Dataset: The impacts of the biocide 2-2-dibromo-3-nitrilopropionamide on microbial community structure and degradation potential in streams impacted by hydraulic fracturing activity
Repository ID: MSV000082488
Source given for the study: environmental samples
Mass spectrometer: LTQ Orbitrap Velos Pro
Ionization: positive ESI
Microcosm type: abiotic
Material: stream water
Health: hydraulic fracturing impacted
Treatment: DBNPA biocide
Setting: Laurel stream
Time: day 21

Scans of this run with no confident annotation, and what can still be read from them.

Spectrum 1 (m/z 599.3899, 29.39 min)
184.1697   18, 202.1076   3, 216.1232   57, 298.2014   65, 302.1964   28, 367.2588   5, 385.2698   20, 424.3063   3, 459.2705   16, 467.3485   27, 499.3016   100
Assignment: Precursor loses C5H8O4 to 467.3485. Formula candidates: C31H55N2O9+, score 0.14. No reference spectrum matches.

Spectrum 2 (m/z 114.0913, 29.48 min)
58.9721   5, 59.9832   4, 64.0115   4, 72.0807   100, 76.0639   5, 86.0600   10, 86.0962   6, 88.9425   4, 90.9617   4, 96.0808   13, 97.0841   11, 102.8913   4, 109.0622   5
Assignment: Tentative composition C6H12NO+. This ion alone may not settle the call. Estimated probability 0.82.
Peak assignments: 96.0808 = C6H10N+ loss of H2O; 86.0962 = C5H12N+ loss of CO; 86.0600 = C4H8NO+ loss of C2H4; 72.0807 = C4H10N+ loss of C2H2O

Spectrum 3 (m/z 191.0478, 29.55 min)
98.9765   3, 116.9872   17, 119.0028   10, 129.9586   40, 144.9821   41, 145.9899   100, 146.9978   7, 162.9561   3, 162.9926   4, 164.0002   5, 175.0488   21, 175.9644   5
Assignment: Likely metal adduct ion. Estimated probability 0.59.

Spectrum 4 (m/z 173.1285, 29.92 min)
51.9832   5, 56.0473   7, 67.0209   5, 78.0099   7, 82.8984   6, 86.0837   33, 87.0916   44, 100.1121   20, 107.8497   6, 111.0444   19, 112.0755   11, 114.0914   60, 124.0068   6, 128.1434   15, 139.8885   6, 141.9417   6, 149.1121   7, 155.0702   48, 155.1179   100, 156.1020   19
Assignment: C8H17N2O2+; most likely C8H16N2O2 as [M+H]+. No structure assigned. Estimated probability 0.82.
Peak assignments: 156.1020 = C8H14NO2+ loss of NH3; 155.1179 = C8H15N2O+ loss of H2O; 114.0914 = C6H12NO+ loss of C2H5NO; 112.0755 = C6H10NO+ loss of C2H7NO; 100.1121 = C6H14N+ loss of C2H3NO2; 87.0916 = C4H11N2+ loss of C4H6O2

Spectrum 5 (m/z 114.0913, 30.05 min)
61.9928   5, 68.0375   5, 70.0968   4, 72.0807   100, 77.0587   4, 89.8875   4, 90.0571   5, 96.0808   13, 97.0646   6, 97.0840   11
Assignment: Tentative composition C6H12NO+. Possibly formed in the source. Estimated probability 0.65.
Peak assignments: 97.0646 = C6H9O+ loss of NH3; 96.0808 = C6H10N+ loss of H2O; 72.0807 = C4H10N+ loss of C2H2O

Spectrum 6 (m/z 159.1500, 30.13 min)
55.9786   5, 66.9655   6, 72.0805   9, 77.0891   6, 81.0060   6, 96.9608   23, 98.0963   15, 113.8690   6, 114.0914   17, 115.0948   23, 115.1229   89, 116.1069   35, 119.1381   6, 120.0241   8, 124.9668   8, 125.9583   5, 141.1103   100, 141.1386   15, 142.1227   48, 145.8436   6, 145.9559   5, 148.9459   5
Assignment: Tentative composition C8H19N2O+. This spectrum alone may not be enough to confirm it. Estimated probability 0.75.
Peak assignments: 142.1227 = C8H16NO+ loss of NH3; 141.1386 = C8H17N2+ loss of H2O; 116.1069 = C6H14NO+ loss of C2H5N; 115.1229 = C6H15N2+ loss of C2H4O; 114.0914 = C6H12NO+ loss of C2H7N; 98.0963 = C6H12N+ loss of C2H7NO; 72.0805 = C4H10N+ loss of C4H9NO

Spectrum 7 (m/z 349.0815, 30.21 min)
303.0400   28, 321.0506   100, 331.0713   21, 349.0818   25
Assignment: Precursor loses H2O to 331.0713, C2H4 to 321.0506, C2H6O to 303.0400. Formula candidates: C19H13N2O5+, score 0.72; C17H18O6P+, score 0.13; C11H17N4O7S+, score 0.09. The first would be C19H12N2O5 as [M+H]+. Under C19H13N2O5+: peaks explained: 331.0713 C19H11N2O4+, 321.0506 C17H9N2O5+. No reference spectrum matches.

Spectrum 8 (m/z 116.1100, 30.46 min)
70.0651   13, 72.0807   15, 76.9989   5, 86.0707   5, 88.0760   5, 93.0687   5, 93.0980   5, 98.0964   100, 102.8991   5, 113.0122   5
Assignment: No formula scored well. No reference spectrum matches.

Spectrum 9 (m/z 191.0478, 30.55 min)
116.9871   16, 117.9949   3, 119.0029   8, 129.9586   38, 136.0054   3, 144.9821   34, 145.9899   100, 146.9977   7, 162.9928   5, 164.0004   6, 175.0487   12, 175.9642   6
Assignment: Likely metal adduct ion. Estimated probability 0.59.

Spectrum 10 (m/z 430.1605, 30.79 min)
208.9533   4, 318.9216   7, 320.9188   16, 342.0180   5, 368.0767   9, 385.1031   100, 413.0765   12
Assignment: Precursor loses C2H7N to 385.1031. Formula candidates: C21H24N3O7+, score 0.10. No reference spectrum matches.

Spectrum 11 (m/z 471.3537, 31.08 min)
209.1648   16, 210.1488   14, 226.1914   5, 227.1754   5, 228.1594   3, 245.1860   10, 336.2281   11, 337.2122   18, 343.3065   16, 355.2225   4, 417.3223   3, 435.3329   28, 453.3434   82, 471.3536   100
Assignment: Likely NCCCCCCNC(=O)CCCCC(=O)NCCCCCCNC(=O)CCCCC(=O)O (C24H46N4O5, [M+H]+). Estimated probability 0.75.
Peak assignments: 471.3536 = C24H47N4O5+ precursor; 453.3434 = C24H45N4O4+ loss of H2O; 435.3329 = C24H43N4O3+ loss of 2 H2O; 355.2225 = C18H31N2O5+ (*C(=O)CCCCC(=O)NCCCCCCNC(=O)CCCCC(=O)O); 343.3065 = C18H39N4O2+ (*NCCCCCCNC(=O)CCCCC(=O)NCCCCCCN); 336.2281 = C20H32O4+•; 245.1860 = C12H25N2O3+ (*NCCCCCCNC(=O)CCCCC(=O)O); 228.1594 = C12H22NO3+ (*CCCCCCNC(=O)CCCCC(=O)O); 227.1754 = C12H23N2O2+ (*C(=O)CCCCC(=O)NCCCCCCN); 226.1914 = C12H24N3O+; 210.1488 = C12H20NO2+; 209.1648 = C12H21N2O+
Chance of each structure for C24H46N4O5 [M+H]+: NCCCCCCNC(=O)CCCCC(=O)NCCCCCCNC(=O)CCCCC(=O)O, p=0.75; not listed, p=0.25

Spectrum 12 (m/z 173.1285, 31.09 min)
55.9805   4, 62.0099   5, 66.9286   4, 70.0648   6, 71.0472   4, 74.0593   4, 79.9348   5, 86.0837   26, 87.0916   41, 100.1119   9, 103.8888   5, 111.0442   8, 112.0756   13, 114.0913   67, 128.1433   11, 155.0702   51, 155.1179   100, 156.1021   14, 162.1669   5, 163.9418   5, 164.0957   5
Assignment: C8H17N2O2+; most likely C8H16N2O2 as [M+H]+. No structure assigned. Estimated probability 0.82.
Peak assignments: 156.1021 = C8H14NO2+ loss of NH3; 155.1179 = C8H15N2O+ loss of H2O; 114.0913 = C6H12NO+ loss of C2H5NO; 112.0756 = C6H10NO+ loss of C2H7NO; 100.1119 = C6H14N+ loss of C2H3NO2; 87.0916 = C4H11N2+ loss of C4H6O2; 74.0593 = C3H8NO+ loss of C5H9NO; 70.0648 = C4H8N+

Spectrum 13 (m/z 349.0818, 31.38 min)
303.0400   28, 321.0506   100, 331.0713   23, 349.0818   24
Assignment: Precursor loses H2O to 331.0713, C2H4 to 321.0506, C2H6O to 303.0400. Formula candidates: C19H13N2O5+, score 0.67; C17H18O6P+, score 0.19. The first would be C19H12N2O5 as [M+H]+. Under C19H13N2O5+: assigned ions: 331.0713 C19H11N2O4+, 321.0506 C17H9N2O5+. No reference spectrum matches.

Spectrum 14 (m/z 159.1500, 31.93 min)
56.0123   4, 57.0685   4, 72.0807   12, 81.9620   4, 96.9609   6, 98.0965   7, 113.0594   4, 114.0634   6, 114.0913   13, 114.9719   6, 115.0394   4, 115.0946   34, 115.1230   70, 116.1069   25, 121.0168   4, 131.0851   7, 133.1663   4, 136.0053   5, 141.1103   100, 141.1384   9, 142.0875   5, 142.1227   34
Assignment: Tentative composition C8H19N2O+. This spectrum alone may not be enough to confirm it. Estimated probability 0.77.
Peak assignments: 142.1227 = C8H16NO+ loss of NH3; 141.1384 = C8H17N2+ loss of H2O; 116.1069 = C6H14NO+ loss of C2H5N; 115.1230 = C6H15N2+ loss of C2H4O; 114.0913 = C6H12NO+ loss of C2H7N; 98.0965 = C6H12N+ loss of C2H7NO; 72.0807 = C4H10N+ loss of C4H9NO

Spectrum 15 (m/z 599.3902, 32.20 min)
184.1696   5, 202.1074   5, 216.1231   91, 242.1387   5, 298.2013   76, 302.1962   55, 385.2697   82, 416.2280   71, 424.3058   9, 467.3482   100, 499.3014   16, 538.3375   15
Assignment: Precursor loses C5H8O4 to 467.3482. Formula candidates: C31H55N2O9+, score 0.37. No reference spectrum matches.

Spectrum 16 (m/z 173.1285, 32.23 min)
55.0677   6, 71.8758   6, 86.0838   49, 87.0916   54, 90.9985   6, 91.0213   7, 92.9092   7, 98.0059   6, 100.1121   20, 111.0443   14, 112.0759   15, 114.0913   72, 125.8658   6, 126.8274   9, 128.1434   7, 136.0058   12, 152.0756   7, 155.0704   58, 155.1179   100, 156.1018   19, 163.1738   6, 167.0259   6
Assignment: C8H17N2O2+; most likely C8H16N2O2 as [M+H]+. No structure assigned. Estimated probability 0.81.
Peak assignments: 156.1018 = C8H14NO2+ loss of NH3; 155.1179 = C8H15N2O+ loss of H2O; 114.0913 = C6H12NO+ loss of C2H5NO; 112.0759 = C6H10NO+ loss of C2H7NO; 100.1121 = C6H14N+ loss of C2H3NO2; 87.0916 = C4H11N2+ loss of C4H6O2

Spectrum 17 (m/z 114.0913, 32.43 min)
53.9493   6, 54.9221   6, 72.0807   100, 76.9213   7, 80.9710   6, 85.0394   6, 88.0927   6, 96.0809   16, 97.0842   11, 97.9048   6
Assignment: Tentative composition C6H12NO+. Possibly formed in the source. Estimated probability 0.77.
Peak assignments: 96.0809 = C6H10N+ loss of H2O; 72.0807 = C4H10N+ loss of C2H2O

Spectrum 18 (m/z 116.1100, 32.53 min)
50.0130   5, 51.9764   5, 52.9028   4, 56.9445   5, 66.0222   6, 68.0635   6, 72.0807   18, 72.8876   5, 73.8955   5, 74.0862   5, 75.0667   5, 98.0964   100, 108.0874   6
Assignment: No formula scored well. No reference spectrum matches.

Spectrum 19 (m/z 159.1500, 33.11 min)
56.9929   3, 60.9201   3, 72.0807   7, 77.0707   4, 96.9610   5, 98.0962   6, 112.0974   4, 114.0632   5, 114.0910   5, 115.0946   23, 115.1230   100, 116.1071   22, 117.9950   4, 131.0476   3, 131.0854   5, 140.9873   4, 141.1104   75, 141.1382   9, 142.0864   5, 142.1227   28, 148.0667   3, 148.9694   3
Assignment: Tentative composition C8H19N2O+. This spectrum alone may not be enough to confirm it. Estimated probability 0.74.
Peak assignments: 142.1227 = C8H16NO+ loss of NH3; 141.1382 = C8H17N2+ loss of H2O; 116.1071 = C6H14NO+ loss of C2H5N; 115.1230 = C6H15N2+ loss of C2H4O; 114.0910 = C6H12NO+ loss of C2H7N; 98.0962 = C6H12N+ loss of C2H7NO; 72.0807 = C4H10N+ loss of C4H9NO

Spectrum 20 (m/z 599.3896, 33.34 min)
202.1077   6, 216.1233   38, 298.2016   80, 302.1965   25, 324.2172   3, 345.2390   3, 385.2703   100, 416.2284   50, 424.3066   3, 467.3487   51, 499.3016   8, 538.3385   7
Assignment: Precursor loses C5H8O4 to 467.3487. Formula candidates: C31H55N2O9+, score 0.40. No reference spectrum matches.

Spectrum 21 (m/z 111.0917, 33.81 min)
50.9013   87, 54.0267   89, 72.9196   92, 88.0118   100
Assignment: Tentative composition C6H11N2+. Much of the strong signal is not assigned to this ion.

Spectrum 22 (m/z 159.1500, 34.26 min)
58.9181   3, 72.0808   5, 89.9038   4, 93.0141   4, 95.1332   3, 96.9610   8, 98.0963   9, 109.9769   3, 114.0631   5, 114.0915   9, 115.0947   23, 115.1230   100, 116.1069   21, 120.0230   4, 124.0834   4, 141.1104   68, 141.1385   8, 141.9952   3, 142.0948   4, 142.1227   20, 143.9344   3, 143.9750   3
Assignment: Tentative composition C8H19N2O+. This spectrum alone may not be enough to confirm it. Estimated probability 0.74.
Peak assignments: 142.1227 = C8H16NO+ loss of NH3; 141.1385 = C8H17N2+ loss of H2O; 116.1069 = C6H14NO+ loss of C2H5N; 115.1230 = C6H15N2+ loss of C2H4O; 114.0915 = C6H12NO+ loss of C2H7N; 98.0963 = C6H12N+ loss of C2H7NO; 72.0808 = C4H10N+ loss of C4H9NO
